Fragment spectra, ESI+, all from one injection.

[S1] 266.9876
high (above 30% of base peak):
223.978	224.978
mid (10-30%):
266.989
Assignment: Likely inorganic or metal-containing ion. (p = 0.80). RT 4131 s.

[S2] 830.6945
high (above 30% of base peak):
184.000 [C3H7NO6P+]
mid (10-30%):
689.738
low (below 10%):
812.942	813.816
Assignment: Tentative composition C48H97NO7P+. (p = 0.74). RT 4134 s.

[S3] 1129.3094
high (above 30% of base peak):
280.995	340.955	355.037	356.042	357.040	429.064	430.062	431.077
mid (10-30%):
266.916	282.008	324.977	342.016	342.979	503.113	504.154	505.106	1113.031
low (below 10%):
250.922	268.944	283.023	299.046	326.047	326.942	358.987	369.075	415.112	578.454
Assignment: Likely siloxane background ion. This scan alone may not settle the call. (p = 0.93). RT 4140 s.

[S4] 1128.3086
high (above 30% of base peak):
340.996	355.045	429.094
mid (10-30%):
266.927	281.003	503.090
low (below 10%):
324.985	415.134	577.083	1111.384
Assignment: Likely siloxane background ion. This scan alone may not settle the call. (p = 0.93). RT 4141 s.

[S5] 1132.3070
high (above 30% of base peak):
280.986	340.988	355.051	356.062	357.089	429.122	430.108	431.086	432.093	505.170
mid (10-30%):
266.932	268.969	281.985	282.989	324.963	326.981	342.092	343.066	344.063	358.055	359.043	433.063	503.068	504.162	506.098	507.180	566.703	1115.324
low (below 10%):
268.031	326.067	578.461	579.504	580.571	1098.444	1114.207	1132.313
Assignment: Likely siloxane background ion. This scan alone may not settle the call. (p = 0.93). RT 4141 s.

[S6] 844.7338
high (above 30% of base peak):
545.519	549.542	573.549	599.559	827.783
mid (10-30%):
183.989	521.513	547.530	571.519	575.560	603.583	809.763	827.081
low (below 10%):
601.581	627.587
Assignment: Tentative composition C53H98NO6+. RT 4156 s.

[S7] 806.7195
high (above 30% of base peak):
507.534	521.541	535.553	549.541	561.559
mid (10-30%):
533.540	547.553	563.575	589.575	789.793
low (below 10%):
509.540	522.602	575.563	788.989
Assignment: Tentative composition C50H96NO6+. This scan alone may not settle the call. RT 4159 s.

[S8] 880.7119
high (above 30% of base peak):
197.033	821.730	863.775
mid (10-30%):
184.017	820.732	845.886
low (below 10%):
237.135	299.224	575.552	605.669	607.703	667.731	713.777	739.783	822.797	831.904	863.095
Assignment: Tentative composition C52H99NO7P+. This scan alone may not settle the call. RT 4164 s.

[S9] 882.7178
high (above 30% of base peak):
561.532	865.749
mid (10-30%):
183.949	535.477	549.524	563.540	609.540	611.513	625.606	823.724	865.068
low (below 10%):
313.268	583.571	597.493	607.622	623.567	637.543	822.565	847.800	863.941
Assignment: Tentative composition C52H99NO7P+. What was isolated is the M+2 isotope of that ion. RT 4165 s.

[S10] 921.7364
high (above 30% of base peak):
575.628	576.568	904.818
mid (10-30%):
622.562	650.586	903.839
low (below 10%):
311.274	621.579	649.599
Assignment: Tentative composition C54H102N2O7P+. This ion alone may not settle the call. RT 4166 s.

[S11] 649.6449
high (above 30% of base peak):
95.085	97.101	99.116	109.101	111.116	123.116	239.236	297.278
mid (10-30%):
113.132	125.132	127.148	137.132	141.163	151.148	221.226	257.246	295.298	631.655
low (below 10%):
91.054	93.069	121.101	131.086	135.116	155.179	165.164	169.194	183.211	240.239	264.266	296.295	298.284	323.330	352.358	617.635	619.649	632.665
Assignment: Formula candidates: C43H85O3+ (score 0.88, explains 97%). If right, neutral C43H84O3, [M+H]+. If C43H85O3+: main product ions: 323.330 C22H43O+, 297.278 C19H37O2+, 295.298 C20H39O+, 257.246 C16H33O2+, 239.236 C16H31O+, 221.226 C16H29+, 169.194 C12H25+, 155.179 C11H23+, 151.148 C11H19+, 141.163 C10H21+, 137.132 C10H17+, 135.116 C10H15+, 127.148 C9H19+, 125.132 C9H17+, 123.116 C9H15+, 121.101 C9H13+, 113.132 C8H17+, 111.116 C8H15+, 109.101 C8H13+, 99.116 C7H15+, 97.101 C7H13+, 95.085 C7H11+, 93.069 C7H9+, 91.054 C7H7+. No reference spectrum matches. RT 4166 s.

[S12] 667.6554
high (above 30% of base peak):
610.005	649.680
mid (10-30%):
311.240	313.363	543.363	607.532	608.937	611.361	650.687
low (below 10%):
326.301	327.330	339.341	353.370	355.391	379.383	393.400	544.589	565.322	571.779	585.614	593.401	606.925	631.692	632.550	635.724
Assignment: Tentative composition C43H87O4+. This scan alone may not settle the call. RT 4171 s.

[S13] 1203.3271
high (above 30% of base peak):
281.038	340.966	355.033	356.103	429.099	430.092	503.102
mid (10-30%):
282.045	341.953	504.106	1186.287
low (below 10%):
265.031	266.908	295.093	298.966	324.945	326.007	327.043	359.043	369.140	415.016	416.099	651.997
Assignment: Likely siloxane background ion. This scan alone may not settle the call. (p = 0.93). RT 4172 s.

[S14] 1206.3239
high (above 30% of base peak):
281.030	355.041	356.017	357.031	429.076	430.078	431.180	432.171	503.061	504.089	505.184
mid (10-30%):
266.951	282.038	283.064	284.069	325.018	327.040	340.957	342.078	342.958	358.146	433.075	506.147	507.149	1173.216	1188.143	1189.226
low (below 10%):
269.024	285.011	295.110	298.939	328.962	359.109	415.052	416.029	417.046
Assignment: Likely siloxane background ion. This scan alone may not settle the call. (p = 0.93). RT 4176 s.

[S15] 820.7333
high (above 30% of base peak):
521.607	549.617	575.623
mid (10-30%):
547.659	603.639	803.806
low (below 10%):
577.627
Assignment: Tentative composition C51H98NO6+. This scan alone may not settle the call. RT 4180 s.

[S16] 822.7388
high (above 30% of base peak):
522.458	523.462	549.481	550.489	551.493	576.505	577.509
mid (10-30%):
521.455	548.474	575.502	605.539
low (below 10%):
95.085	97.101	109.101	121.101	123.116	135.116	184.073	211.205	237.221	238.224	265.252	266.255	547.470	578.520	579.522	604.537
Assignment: Tentative composition C51H98NO6+. What was isolated is the M+2 isotope of that ion. RT 4183 s.

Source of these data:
Source: Homo sapiens
Mass spectrometer: LTQ Orbitrap Velos
Time: 0 hours
Treatment: MERS-CoV delta35 mutant infection
Material: Calu-3 2B4 cells
Method: lipidomics, positive mode
Study: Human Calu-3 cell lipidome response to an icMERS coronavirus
